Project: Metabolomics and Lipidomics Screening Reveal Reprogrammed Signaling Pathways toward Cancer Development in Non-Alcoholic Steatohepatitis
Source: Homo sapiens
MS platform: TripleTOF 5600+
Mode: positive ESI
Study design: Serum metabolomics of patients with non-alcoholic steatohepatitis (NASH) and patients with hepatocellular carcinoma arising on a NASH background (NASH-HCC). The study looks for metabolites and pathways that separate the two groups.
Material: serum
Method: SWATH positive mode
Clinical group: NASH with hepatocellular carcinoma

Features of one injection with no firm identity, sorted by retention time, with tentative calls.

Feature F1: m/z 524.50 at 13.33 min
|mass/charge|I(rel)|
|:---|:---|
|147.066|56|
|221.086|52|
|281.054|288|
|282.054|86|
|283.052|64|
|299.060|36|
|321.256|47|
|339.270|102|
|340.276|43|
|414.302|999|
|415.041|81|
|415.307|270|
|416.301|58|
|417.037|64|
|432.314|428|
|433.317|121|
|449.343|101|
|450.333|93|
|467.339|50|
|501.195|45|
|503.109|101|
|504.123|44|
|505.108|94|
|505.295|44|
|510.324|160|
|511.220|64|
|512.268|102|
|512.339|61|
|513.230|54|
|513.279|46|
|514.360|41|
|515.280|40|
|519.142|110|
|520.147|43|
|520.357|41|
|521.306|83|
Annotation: Likely siloxane background ion. A better scan would help confirm this. Confidence 0.93.

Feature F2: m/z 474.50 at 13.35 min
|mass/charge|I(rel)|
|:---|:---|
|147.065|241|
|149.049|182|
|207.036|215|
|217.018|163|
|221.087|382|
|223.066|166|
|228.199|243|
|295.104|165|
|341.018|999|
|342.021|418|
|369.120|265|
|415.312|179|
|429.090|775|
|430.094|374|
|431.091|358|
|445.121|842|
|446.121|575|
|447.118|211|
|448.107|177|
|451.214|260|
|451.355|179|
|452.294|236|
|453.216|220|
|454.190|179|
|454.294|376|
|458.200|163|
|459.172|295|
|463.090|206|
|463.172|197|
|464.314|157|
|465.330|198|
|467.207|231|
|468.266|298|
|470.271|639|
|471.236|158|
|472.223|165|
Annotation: Likely siloxane background ion. A better scan would help confirm this. Confidence 0.93.

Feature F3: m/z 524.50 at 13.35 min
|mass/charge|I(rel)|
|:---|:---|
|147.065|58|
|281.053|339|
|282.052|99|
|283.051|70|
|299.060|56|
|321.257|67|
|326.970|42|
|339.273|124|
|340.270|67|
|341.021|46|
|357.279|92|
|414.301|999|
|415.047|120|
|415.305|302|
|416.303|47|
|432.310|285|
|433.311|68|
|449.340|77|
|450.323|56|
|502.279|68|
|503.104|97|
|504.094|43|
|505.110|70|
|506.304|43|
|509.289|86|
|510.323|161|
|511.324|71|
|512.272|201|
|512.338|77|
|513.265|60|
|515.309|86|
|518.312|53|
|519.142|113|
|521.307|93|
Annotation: Likely siloxane background ion. A better scan would help confirm this. Confidence 0.93.

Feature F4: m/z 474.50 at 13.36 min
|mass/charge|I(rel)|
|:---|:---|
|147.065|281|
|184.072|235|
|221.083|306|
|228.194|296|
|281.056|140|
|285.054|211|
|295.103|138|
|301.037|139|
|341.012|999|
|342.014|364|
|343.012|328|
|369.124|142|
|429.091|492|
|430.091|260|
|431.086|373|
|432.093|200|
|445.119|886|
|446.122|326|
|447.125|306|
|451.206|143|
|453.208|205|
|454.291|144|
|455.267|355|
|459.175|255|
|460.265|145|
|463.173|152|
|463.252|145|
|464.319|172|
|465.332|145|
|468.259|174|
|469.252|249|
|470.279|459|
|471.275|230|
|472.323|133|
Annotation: Likely siloxane background ion. A better scan would help confirm this. Confidence 0.93.

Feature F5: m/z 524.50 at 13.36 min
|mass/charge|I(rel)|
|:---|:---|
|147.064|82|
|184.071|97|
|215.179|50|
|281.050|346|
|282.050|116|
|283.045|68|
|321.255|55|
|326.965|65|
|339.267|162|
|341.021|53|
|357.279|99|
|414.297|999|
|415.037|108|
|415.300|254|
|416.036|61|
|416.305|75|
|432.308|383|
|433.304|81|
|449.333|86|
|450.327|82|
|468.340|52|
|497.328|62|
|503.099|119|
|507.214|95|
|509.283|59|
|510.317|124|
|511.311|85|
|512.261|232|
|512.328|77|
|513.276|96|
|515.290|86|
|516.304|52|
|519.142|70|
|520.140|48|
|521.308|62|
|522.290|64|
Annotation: Likely siloxane background ion. A better scan would help confirm this. Confidence 0.93.

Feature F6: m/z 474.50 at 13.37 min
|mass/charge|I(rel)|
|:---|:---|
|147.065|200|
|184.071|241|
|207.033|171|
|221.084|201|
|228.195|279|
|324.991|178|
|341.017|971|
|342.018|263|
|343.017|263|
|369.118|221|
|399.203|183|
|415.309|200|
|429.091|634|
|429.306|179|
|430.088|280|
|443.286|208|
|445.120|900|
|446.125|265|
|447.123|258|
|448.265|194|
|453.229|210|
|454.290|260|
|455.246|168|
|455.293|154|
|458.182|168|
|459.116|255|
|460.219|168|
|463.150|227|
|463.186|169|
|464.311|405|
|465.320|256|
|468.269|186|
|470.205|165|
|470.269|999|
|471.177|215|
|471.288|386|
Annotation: Likely siloxane background ion. A better scan would help confirm this. Confidence 0.93.

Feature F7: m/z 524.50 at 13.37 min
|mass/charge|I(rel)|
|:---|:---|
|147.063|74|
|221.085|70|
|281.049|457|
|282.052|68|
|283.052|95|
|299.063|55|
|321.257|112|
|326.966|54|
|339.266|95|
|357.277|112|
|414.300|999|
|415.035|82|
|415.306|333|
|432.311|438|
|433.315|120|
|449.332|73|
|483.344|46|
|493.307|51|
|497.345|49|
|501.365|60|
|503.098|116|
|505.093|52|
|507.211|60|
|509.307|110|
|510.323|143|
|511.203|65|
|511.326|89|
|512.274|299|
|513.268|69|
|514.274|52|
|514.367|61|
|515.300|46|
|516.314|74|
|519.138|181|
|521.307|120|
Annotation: Likely siloxane background ion. A better scan would help confirm this. Confidence 0.93.

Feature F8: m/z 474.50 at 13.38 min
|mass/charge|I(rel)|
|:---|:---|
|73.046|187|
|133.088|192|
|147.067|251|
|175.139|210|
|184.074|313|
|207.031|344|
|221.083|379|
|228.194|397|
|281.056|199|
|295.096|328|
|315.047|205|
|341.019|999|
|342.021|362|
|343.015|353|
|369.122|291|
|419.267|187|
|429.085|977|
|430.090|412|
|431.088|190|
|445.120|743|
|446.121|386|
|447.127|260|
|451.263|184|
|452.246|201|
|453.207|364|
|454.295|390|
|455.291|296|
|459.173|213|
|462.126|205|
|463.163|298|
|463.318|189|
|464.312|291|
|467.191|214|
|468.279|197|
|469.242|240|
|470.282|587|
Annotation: Likely siloxane background ion. A better scan would help confirm this. Confidence 0.93.

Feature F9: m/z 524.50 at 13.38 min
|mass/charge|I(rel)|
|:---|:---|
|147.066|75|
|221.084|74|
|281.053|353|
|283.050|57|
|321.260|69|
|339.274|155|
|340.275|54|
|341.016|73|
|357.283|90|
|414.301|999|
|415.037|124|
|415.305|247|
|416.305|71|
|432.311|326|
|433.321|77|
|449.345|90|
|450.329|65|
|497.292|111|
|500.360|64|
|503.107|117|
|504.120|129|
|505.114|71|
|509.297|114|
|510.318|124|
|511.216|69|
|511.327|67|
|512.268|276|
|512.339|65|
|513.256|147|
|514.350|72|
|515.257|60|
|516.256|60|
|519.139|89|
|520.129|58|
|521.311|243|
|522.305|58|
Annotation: Likely siloxane background ion. A better scan would help confirm this. Confidence 0.93.

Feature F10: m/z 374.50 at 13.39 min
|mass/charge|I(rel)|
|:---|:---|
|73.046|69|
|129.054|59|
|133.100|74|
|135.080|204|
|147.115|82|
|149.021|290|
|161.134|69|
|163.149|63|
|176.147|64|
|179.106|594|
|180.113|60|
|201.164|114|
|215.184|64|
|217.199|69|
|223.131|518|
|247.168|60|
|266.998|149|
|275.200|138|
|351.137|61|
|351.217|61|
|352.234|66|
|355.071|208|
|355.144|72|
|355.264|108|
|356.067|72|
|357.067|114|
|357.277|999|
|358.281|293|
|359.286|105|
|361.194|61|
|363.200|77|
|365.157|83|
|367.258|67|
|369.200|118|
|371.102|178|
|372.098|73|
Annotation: Likely siloxane background ion. A better scan would help confirm this. Confidence 0.93.

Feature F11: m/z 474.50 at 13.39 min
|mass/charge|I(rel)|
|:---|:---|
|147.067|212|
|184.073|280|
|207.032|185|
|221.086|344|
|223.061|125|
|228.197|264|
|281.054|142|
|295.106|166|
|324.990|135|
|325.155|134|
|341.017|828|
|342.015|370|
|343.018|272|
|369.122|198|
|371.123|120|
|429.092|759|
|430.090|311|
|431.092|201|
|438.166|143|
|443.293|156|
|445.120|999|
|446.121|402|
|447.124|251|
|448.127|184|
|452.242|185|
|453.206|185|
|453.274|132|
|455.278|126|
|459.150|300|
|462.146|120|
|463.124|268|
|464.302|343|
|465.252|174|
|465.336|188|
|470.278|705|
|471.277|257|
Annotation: Likely siloxane background ion. A better scan would help confirm this. Confidence 0.93.

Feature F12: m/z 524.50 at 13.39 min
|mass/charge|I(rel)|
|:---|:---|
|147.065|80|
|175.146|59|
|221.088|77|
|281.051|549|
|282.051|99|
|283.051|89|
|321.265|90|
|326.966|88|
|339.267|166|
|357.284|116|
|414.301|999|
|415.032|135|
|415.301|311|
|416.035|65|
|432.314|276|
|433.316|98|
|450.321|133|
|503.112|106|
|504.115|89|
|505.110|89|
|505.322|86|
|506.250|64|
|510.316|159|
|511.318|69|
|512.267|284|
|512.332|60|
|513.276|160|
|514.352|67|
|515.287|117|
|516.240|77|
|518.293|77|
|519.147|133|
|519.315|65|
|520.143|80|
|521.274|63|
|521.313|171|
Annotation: Likely siloxane background ion. A better scan would help confirm this. Confidence 0.93.

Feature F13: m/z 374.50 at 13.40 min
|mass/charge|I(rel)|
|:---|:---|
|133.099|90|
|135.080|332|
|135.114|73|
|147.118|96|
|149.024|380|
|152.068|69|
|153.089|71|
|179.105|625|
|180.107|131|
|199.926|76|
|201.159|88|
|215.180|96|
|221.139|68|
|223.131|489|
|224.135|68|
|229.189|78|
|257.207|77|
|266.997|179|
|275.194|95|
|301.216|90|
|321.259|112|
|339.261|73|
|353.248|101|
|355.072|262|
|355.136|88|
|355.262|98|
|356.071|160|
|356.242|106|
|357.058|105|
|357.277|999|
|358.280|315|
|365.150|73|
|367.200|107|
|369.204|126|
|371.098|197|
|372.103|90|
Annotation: Likely siloxane background ion. A better scan would help confirm this. Confidence 0.93.

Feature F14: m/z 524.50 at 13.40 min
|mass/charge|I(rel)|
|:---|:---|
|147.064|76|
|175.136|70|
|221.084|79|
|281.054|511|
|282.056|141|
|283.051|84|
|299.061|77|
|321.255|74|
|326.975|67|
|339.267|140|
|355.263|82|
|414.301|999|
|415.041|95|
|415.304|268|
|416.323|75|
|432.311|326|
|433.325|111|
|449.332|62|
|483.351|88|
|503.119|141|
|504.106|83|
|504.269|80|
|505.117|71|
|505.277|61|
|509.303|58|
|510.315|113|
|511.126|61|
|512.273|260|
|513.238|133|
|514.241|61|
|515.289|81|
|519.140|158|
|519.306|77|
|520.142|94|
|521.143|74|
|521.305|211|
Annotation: Likely siloxane background ion. A better scan would help confirm this. Confidence 0.93.

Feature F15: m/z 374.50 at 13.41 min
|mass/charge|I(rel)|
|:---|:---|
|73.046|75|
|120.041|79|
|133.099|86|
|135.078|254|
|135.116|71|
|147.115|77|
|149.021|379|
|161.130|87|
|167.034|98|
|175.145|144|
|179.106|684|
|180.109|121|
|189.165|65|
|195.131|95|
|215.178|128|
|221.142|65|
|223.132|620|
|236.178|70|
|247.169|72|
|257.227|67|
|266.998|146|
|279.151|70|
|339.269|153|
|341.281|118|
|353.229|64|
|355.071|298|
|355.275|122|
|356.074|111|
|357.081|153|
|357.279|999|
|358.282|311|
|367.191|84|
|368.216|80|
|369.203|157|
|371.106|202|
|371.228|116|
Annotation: Likely siloxane background ion. A better scan would help confirm this. Confidence 0.93.
